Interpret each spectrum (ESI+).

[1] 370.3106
69.0706 34
71.0863 35
81.0706 36
83.0863 42 C6H11+
89.0603 42
91.0547 999 C7H7+
92.0581 56
95.0861 45 C7H11+
101.0602 39
106.0656 37
108.0812 237 C7H10N+
109.1015 38
111.0445 44
129.0549 87
147.0653 105
327.0782 139
328.0815 44
370.3097 33 precursor
Interpretation: Likely the lipid FA 18:2 amide of benzylamine (C25H39NO, [M+H]+). Estimated probability 0.87. Observed at 5.3 min.

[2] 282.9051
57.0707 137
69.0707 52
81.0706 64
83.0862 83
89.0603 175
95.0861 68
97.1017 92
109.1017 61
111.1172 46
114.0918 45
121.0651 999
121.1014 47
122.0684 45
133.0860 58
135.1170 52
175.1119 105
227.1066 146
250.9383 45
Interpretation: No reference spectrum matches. No confident formula. Low-mass fragments fit 81.0706 C6H9+, 69.0707 C5H9+, 57.0707 C4H9+. Observed at 5.3 min.

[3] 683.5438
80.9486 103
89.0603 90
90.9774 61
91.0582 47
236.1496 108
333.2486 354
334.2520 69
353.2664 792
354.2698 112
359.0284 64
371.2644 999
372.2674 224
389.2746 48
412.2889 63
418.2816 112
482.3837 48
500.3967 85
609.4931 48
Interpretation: Composition C38H76NaO8+; not identified further. Much of the strong signal is not assigned to this ion. Observed at 5.4 min.

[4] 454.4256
62.0609 105 C2H8NO+
80.9485 268
83.0862 40 C6H11+
85.0654 55 C5H9O+
89.0602 60
90.9772 119
102.0919 88 C5H12NO+
107.9672 63
123.1174 67
297.2789 349 C19H37O2+
298.2816 58
314.3053 141 C19H40NO2+
327.0784 70
336.8042 45
354.3367 999 C22H44NO2+
355.3397 169
369.1261 78
454.4251 268 precursor
Interpretation: C28H56NO3+; most likely C28H55NO3 as [M+H]+. No structure assigned. Estimated probability 0.80. Observed at 5.3 min.
Chance of each structure for C28H55NO3 [M+H]+: CCCCCCCCCCCCCCCCC(=O)OCCN1C(C)(C)CC(O)CC1(C)C (in silico) 0.12 | not listed 0.88

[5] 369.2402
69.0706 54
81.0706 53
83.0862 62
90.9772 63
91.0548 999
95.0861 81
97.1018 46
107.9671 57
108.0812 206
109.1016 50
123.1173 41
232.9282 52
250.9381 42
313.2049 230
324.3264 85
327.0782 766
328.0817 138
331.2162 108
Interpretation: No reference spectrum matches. No confident formula. Low-mass fragments fit 109.1016 C8H13+, 108.0812 C7H10N+, 95.0861 C7H11+, 91.0548 C7H7+, 83.0862 C6H11+, 81.0706 C6H9+, 69.0706 C5H9+. Observed at 5.4 min.

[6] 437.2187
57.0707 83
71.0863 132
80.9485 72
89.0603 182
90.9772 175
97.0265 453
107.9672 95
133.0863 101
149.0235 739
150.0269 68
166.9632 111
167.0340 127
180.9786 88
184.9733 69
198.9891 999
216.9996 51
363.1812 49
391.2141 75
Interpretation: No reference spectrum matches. No confident formula. Low-mass fragments fit 133.0863 C6H13O3+, 89.0603 C4H9O2+, 71.0863 C5H11+, 57.0707 C4H9+. Observed at 5.4 min.

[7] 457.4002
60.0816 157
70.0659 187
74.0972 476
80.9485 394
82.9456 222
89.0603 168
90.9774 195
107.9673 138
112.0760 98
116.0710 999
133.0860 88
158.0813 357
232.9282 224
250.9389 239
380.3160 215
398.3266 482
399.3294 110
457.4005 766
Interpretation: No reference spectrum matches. Candidate ion formulas, none certain: C26H53N2O4+ (66% of fragment height). Low-mass fragments fit 116.0710 C5H10NO2+, 112.0760 C6H10NO+, 89.0603 C4H9O2+, 74.0972 C4H12N+, 70.0659 C4H8N+, 60.0816 C3H10N+. Observed at 5.3 min.

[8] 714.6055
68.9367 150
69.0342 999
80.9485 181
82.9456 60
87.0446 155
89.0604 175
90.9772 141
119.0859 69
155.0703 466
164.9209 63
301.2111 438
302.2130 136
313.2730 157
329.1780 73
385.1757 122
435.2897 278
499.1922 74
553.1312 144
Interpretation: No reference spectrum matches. No confident formula. Low-mass fragments fit 119.0859 C9H11+, 89.0604 C4H9O2+, 87.0446 C4H7O2+, 69.0342 C4H5O+. Observed at 5.4 min.

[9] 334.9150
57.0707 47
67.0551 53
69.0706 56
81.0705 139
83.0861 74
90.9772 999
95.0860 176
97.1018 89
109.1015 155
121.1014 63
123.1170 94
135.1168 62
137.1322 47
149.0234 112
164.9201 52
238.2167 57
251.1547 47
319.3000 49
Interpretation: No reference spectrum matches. No confident formula. Low-mass fragments fit 121.1014 C9H13+, 109.1015 C8H13+, 97.1018 C7H13+, 95.0860 C7H11+, 83.0861 C6H11+, 81.0705 C6H9+, 69.0706 C5H9+, 67.0551 C5H7+. Observed at 5.3 min.

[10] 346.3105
69.0707 61 C5H9+
71.0863 55 C5H11+
80.9486 136
81.0706 111 C6H9+
84.0814 174 C5H10N+
86.0971 999 C5H12N+
89.0603 193
95.0861 122 C7H11+
109.1016 81 C8H13+
112.0761 270 C6H10NO+
123.1172 53
149.0187 123
154.1229 69 C9H16NO+
164.9204 65
210.1852 54 C13H24NO+
232.9288 70
250.9396 63
346.3109 104 precursor
Interpretation: A weak lead: FA 18:3 amide of piperidine, C23H39NO, [M+H]+. Estimated probability 0.58. Observed at 5.3 min.

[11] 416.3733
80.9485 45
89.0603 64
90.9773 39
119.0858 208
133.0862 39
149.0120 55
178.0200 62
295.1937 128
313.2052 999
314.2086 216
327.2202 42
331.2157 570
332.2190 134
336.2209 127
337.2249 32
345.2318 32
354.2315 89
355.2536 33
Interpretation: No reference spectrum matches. No confident formula. Low-mass fragments fit 119.0858 C9H11+, 89.0603 C4H9O2+. Observed at 5.3 min.

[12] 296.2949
57.0708 234 C4H9+
69.0706 225 C5H9+
71.0864 211 C5H11+
80.9486 211
81.0706 172 C6H9+
83.0863 270 C6H11+
90.9773 179
95.0861 248 C7H11+
97.1017 281 C7H13+
100.0763 207 C5H10NO+
109.1015 198 C8H13+
111.1172 158 C8H15+
114.0918 272 C6H12NO+
128.1072 276 C7H14NO+
142.1228 184 C8H16NO+
164.9201 340
266.8932 222
296.2953 999 precursor
Interpretation: Composition C19H38NO+; not identified further. Estimated probability 0.92. Observed at 5.3 min.

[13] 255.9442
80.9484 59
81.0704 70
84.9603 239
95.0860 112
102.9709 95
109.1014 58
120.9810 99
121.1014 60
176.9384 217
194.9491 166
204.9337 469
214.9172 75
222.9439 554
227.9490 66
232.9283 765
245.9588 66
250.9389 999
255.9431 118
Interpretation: Likely inorganic or metal-containing ion. Estimated probability 0.80. Observed at 5.3 min.

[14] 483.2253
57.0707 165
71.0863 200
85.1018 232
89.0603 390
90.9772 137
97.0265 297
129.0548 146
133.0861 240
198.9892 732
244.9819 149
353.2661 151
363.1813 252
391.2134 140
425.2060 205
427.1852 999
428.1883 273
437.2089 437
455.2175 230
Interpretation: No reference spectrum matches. No confident formula. Low-mass fragments fit 129.0548 C6H9O3+, 89.0603 C4H9O2+, 85.1018 C6H13+, 71.0863 C5H11+, 57.0707 C4H9+. Observed at 5.4 min.

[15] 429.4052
57.0707 130 C4H9+
81.0706 200 C6H9+
83.0862 268 C6H11+
91.0582 235
95.0861 258 C7H11+
97.1018 370 C7H13+
109.1016 147 C8H13+
111.1172 206 C8H15+
121.1013 150 C9H13+
123.1171 147
135.1174 211 C10H15+
149.1325 203 C11H17+
167.0556 141
303.3049 372 C22H39+
321.3154 460 C22H41O+
338.3419 999 C22H44NO+ (C3H9NO2 lost)
339.3457 171
359.0287 148
Interpretation: Ion formula probably C25H53N2O3+. A better scan would help confirm this. Estimated probability 0.76. Observed at 5.4 min.

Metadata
Sample origin: Mus musculus
Acquired on: Q Exactive Plus
Treatment: acetamiprid
Material: cells
Strain: Neuro-2a
Dataset: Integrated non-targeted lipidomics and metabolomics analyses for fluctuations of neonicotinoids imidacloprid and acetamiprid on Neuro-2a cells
